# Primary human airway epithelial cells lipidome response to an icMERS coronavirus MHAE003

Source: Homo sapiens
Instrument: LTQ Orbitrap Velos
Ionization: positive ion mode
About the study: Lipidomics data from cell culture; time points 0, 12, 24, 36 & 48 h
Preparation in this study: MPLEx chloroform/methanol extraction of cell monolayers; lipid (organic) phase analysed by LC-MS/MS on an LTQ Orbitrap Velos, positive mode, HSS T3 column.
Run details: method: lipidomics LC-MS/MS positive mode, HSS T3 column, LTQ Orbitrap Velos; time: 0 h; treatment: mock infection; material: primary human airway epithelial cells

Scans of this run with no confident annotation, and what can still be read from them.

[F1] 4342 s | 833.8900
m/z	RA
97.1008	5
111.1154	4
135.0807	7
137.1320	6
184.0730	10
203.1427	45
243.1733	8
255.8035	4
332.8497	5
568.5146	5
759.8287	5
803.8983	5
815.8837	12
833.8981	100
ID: Precursor loses H2O to 815.8837. Low-mass fragments fit 137.1320 C10H17+, 135.0807 C9H11O+, 111.1154 C8H15+, 97.1008 C7H13+.

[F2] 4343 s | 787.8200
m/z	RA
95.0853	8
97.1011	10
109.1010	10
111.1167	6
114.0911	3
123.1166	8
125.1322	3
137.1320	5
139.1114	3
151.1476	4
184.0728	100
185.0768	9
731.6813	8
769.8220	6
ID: Low-mass fragments fit 123.1166 C9H15+, 111.1167 C8H15+, 109.1010 C8H13+, 97.1011 C7H13+, 95.0853 C7H11+.

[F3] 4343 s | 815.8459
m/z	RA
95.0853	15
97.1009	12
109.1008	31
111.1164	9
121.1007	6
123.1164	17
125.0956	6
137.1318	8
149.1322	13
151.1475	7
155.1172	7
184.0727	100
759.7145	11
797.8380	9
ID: Low-mass fragments fit 151.1475 C11H19+, 149.1322 C11H17+, 137.1318 C10H17+, 123.1164 C9H15+, 121.1007 C9H13+, 111.1164 C8H15+, 109.1008 C8H13+, 97.1009 C7H13+, 95.0853 C7H11+.

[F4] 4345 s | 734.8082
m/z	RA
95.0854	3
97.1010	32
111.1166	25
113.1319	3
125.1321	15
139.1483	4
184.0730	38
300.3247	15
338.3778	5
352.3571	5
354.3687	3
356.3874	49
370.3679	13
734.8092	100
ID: Low-mass fragments fit 139.1483 C10H19+, 125.1321 C9H17+, 113.1319 C8H17+, 111.1166 C8H15+, 97.1010 C7H13+, 95.0854 C7H11+.

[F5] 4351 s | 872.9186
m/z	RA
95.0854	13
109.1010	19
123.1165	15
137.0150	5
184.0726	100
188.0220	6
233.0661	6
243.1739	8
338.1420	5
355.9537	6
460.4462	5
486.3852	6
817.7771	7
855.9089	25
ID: Low-mass fragments fit 123.1165 C9H15+, 109.1010 C8H13+, 95.0854 C7H11+.

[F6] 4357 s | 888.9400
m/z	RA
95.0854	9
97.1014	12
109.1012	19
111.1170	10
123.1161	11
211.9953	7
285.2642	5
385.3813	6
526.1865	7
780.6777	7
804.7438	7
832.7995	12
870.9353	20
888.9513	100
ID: Precursor loses H2O to 870.9353. Low-mass fragments fit 123.1161 C9H15+, 111.1170 C8H15+, 109.1012 C8H13+, 97.1014 C7H13+, 95.0854 C7H11+.

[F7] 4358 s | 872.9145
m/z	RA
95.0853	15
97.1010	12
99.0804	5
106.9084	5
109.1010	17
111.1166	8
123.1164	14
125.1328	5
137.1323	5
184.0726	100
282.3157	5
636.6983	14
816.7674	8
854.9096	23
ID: Precursor loses H2O to 854.9096. Low-mass fragments fit 137.1323 C10H17+, 123.1164 C9H15+, 111.1166 C8H15+, 109.1010 C8H13+, 97.1010 C7H13+, 95.0853 C7H11+.

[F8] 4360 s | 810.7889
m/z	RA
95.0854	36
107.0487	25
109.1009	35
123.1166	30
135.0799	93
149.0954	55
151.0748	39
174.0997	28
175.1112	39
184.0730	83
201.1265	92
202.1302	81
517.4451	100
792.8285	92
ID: Low-mass fragments fit 123.1166 C9H15+, 109.1009 C8H13+, 95.0854 C7H11+.

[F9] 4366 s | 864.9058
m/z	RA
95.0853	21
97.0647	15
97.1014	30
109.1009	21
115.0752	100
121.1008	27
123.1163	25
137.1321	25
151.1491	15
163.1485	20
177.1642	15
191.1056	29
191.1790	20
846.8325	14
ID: Low-mass fragments fit 163.1485 C12H19+, 137.1321 C10H17+, 123.1163 C9H15+, 121.1008 C9H13+, 109.1009 C8H13+, 97.1014 C7H13+, 95.0853 C7H11+.

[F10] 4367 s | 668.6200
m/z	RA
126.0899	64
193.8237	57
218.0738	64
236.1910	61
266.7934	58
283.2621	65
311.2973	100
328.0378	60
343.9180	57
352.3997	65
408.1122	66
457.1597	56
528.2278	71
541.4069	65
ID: Best ion formula, uncertain: C41H82NO5+. This scan alone may not settle the call.

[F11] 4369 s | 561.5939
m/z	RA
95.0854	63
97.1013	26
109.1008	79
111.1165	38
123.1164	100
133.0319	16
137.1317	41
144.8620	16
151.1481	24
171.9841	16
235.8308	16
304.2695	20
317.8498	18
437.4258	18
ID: Formula candidates: C39H77O+ 0.51. Top candidate: [M+H]+ of C39H76O. If C39H77O+: assigned ions: 151.1481 C11H19+, 137.1317 C10H17+, 123.1164 C9H15+, 111.1165 C8H15+, 109.1008 C8H13+, 97.1013 C7H13+, 95.0854 C7H11+.

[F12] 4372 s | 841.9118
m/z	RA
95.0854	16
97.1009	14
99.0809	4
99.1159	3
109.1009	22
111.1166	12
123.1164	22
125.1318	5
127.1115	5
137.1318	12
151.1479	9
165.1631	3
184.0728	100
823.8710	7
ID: Low-mass fragments fit 151.1479 C11H19+, 137.1318 C10H17+, 123.1164 C9H15+, 111.1166 C8H15+, 109.1009 C8H13+, 97.1009 C7H13+, 95.0854 C7H11+.

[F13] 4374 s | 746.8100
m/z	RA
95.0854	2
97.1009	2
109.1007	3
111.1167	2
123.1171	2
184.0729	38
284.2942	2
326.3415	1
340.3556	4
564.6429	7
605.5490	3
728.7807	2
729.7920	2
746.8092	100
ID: Low-mass fragments fit 123.1171 C9H15+, 109.1007 C8H13+.

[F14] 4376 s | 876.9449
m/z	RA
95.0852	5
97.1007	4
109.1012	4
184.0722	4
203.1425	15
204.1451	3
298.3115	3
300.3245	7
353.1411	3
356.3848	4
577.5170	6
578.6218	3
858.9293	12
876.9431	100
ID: Low-mass fragments fit 109.1012 C8H13+, 97.1007 C7H13+, 95.0852 C7H11+.

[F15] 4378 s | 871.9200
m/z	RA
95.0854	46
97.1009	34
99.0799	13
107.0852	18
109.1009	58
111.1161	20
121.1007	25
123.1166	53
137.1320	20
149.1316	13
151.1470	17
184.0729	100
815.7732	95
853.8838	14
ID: Low-mass fragments fit 149.1316 C11H17+, 137.1320 C10H17+, 123.1166 C9H15+, 121.1007 C9H13+, 111.1161 C8H15+, 109.1009 C8H13+, 107.0852 C8H11+, 97.1009 C7H13+, 95.0854 C7H11+.

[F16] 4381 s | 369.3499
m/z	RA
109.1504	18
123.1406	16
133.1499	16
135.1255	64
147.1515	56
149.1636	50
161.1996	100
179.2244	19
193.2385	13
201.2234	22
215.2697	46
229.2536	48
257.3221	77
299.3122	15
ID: Ion formula C27H45+; adduct and structure open. This scan alone may not settle the call. Much of the strong signal is not assigned to this ion.

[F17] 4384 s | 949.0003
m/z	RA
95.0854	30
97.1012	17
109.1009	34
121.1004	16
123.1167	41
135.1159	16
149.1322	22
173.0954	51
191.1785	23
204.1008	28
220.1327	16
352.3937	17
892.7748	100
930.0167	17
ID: Low-mass fragments fit 149.1322 C11H17+, 135.1159 C10H15+, 123.1167 C9H15+, 121.1004 C9H13+, 109.1009 C8H13+, 97.1012 C7H13+, 95.0854 C7H11+.

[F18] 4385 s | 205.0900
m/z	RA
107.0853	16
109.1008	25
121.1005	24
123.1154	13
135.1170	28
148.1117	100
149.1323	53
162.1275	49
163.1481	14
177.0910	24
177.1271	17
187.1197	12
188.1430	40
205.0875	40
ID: Low-mass fragments fit 109.1008 C8H13+.

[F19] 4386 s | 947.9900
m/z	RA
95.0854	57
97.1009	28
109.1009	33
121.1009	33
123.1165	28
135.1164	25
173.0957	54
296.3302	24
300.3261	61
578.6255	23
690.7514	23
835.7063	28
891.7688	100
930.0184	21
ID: Low-mass fragments fit 135.1164 C10H15+, 123.1165 C9H15+, 121.1009 C9H13+, 109.1009 C8H13+, 97.1009 C7H13+, 95.0854 C7H11+.

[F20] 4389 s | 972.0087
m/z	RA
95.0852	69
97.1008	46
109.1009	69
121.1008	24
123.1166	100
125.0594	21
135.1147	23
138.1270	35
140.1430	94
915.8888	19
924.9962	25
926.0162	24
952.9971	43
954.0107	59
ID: Low-mass fragments fit 140.1430 C9H18N+, 138.1270 C9H16N+, 123.1166 C9H15+, 121.1008 C9H13+, 109.1009 C8H13+, 97.1008 C7H13+, 95.0852 C7H11+.

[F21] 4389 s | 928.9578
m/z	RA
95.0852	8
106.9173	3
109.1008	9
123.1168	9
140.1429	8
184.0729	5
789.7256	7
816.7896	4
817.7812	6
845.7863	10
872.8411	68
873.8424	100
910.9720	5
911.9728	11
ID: Low-mass fragments fit 140.1429 C9H18N+, 123.1168 C9H15+, 109.1008 C8H13+, 95.0852 C7H11+.

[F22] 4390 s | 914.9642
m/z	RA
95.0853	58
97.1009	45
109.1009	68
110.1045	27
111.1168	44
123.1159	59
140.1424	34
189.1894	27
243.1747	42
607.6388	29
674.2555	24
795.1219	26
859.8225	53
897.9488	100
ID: Low-mass fragments fit 140.1424 C9H18N+, 123.1159 C9H15+, 111.1168 C8H15+, 109.1009 C8H13+, 97.1009 C7H13+, 95.0853 C7H11+.

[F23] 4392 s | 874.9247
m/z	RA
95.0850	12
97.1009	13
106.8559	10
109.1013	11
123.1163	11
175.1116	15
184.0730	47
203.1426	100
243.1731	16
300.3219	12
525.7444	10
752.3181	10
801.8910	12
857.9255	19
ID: Low-mass fragments fit 123.1163 C9H15+, 109.1013 C8H13+, 97.1009 C7H13+, 95.0850 C7H11+.

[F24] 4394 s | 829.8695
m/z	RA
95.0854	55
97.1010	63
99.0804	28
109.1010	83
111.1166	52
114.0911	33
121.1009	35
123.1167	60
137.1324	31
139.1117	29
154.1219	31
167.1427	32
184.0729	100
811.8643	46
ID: Precursor loses H2O to 811.8643. Low-mass fragments fit 137.1324 C10H17+, 123.1167 C9H15+, 121.1009 C9H13+, 111.1166 C8H15+, 109.1010 C8H13+, 97.1010 C7H13+, 95.0854 C7H11+.

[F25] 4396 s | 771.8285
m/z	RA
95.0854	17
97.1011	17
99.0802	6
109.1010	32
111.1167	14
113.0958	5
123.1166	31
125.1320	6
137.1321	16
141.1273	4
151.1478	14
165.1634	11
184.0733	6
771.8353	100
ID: Low-mass fragments fit 165.1634 C12H21+, 151.1478 C11H19+, 137.1321 C10H17+, 125.1320 C9H17+, 123.1166 C9H15+, 111.1167 C8H15+, 109.1010 C8H13+, 97.1011 C7H13+, 95.0854 C7H11+.

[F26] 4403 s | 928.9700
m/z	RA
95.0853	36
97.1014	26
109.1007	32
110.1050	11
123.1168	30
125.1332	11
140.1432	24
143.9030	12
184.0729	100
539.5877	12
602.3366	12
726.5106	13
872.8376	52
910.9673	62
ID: Low-mass fragments fit 140.1432 C9H18N+, 125.1332 C9H17+, 123.1168 C9H15+, 109.1007 C8H13+, 97.1014 C7H13+, 95.0853 C7H11+.

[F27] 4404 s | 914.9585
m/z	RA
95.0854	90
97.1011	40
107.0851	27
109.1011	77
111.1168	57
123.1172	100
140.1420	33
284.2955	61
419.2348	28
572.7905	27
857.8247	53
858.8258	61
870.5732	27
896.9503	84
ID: Best ion formula, uncertain: C62H124NO2+.
Assigned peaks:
- 896.9503 C62H122NO+ (loss of H2O)
- 284.2955 C18H38NO+
- 123.1172 C9H15+
- 111.1168 C8H15+
- 109.1011 C8H13+
- 107.0851 C8H11+
- 97.1011 C7H13+
- 95.0854 C7H11+

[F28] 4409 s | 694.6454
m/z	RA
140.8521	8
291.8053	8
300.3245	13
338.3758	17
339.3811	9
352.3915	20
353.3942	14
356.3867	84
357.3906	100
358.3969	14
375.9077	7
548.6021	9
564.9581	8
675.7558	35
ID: Best ion formula, uncertain: C47H84NO2+. Another ion of the same compound would help confirm this.

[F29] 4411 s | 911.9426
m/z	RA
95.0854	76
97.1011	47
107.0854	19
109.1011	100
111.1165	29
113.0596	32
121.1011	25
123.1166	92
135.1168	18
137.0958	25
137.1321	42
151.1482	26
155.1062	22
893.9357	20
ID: Precursor loses H2O to 893.9357. Low-mass fragments fit 151.1482 C11H19+, 137.1321 C10H17+, 135.1168 C10H15+, 123.1166 C9H15+, 121.1011 C9H13+, 111.1165 C8H15+, 109.1011 C8H13+, 107.0854 C8H11+, 97.1011 C7H13+, 95.0854 C7H11+.
